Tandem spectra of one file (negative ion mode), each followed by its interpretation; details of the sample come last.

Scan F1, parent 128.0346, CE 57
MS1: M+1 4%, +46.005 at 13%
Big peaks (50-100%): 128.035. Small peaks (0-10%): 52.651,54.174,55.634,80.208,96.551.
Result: The ion is C5H6NO3-. A better scan would help confirm this. Retention 1.9 min.

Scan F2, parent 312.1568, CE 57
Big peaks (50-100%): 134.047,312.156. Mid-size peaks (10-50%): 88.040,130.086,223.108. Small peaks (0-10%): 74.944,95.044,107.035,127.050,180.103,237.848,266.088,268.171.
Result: C14H22N3O5-; most likely C14H23N3O5 as [M-H]-. No structure assigned. A better scan would help confirm this. (p = 0.88) The spectrum may be mixed. Retention 1.9 min.
Assigned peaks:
- 88.040 C3H6NO2-
- 107.035 C3H7O4-
- 127.050 C5H7N2O2-
- 130.086 C6H12NO2-
- 134.047 C4H8NO4-
- 180.103 C10H14NO2-
- 223.108 C11H15N2O3-
- 312.156 precursor
Chance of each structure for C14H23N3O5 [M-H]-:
- 9% CCC(C)C(NC(=O)C1CCC(=O)N1)C(=O)NC(C)C(=O)O (in silico)
- 4% CC(C)CC(NC(=O)C1CCC(=O)N1)C(=O)NC(C)C(=O)O (in silico)
- 87% none of these

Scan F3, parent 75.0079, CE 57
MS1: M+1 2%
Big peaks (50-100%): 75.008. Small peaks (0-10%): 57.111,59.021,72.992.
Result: Ion formula probably C2H3O3-. A better scan would help confirm this. Retention 1.9 min.

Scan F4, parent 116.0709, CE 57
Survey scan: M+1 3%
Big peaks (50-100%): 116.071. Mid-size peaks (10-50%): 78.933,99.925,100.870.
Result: Ion formula probably C5H10NO2-. May be an in-source fragment. Retention 1.8 min.

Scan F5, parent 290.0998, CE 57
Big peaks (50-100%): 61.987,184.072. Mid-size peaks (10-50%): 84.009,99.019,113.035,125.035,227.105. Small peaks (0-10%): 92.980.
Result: Ranked ion formulas (unconfirmed): C10H16N3O7- 0.32; C8H21NO8P- 0.27. Retention 1.9 min.

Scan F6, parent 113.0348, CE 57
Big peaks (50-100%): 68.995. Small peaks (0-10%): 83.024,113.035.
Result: The ion is C4H5N2O2-. May be an in-source fragment. Some main peaks are unassigned, so the spectrum may be mixed. The spectrum may be mixed. Retention 1.8 min.

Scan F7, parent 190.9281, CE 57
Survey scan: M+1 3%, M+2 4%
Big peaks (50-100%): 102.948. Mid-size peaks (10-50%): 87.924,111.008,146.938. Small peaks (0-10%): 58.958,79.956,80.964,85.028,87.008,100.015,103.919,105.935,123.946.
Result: Likely inorganic or metal-containing ion. (p = 0.80). Retention 1.8 min.

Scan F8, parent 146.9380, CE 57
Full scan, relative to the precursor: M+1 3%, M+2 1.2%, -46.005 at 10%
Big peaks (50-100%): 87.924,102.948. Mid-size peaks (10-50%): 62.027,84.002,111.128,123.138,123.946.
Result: Probably not a sample metabolite as such: iron adduct ion, FeC2H3O4-. (p = 0.96). Retention 1.8 min.

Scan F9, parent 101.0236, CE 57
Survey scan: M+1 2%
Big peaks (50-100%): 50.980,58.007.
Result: Ion formula probably C4H5O3-. A better scan would help confirm this. (p = 0.76). Retention 1.9 min.

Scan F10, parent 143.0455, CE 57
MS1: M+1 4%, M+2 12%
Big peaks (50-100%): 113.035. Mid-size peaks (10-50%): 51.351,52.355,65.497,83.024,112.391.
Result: The ion is C5H7N2O3-. (p = 0.94). Retention 1.8 min.
Assigned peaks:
- 83.024 C3H3N2O-
- 113.035 C4H5N2O2-

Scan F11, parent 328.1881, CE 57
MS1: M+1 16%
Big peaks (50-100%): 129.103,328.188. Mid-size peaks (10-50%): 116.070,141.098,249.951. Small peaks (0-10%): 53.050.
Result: Ion formula probably C15H26N3O5-. (p = 0.56). Retention 1.8 min.
Assigned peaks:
- 116.070 C5H10NO2-
- 129.103 C6H13N2O-
- 328.188 precursor

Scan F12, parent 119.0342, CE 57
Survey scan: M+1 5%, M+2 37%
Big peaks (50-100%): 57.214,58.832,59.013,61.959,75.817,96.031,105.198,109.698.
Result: Ion formula probably C4H7O4-. Some main peaks are unassigned, so the spectrum may be mixed. Retention 1.8 min.

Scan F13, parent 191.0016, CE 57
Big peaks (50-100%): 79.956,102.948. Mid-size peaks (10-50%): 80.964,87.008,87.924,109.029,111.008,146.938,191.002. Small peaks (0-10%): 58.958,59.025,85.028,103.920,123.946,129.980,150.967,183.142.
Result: Ion formula probably C6H7O5S-. (p = 0.80) The spectrum may be mixed. Retention 1.9 min.
Assigned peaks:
- 80.964 HO3S-
- 85.028 C4H5O2-
- 87.008 C3H3O3-
- 109.029 C6H5O2-
- 111.008 C5H3O3-
- 191.002 precursor

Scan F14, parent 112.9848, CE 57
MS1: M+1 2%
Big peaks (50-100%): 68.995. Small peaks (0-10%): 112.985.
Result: [M-H]- of C2HF3O2, probably Trifluoroacetic acid, O=C(O)C(F)(F)F. A better scan would help confirm this. (p = 0.77). Retention 1.9 min.
Assigned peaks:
- 68.995 CF3-
- 112.985 precursor
Chance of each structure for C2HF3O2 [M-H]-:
- 77% Trifluoroacetic acid, O=C(O)C(F)(F)F
- 23% none of these

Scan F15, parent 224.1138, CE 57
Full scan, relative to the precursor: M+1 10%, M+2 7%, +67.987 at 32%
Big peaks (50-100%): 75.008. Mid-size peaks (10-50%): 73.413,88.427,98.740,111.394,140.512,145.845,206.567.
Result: Ion formula probably C8H18NO6-. A better scan would help confirm this. Some main peaks are unassigned, so the spectrum may be mixed. Retention 1.8 min.

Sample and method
MS platform: Thermo Q Exactive HF hybrid Orbitrap
Run type: pooled QC
This injection: chromatography: HILIC; ACQUITY UPLC BEH Amide (150 x 2.1mm,1.7um); sample source: bacterial growth media; material: Media
Dataset: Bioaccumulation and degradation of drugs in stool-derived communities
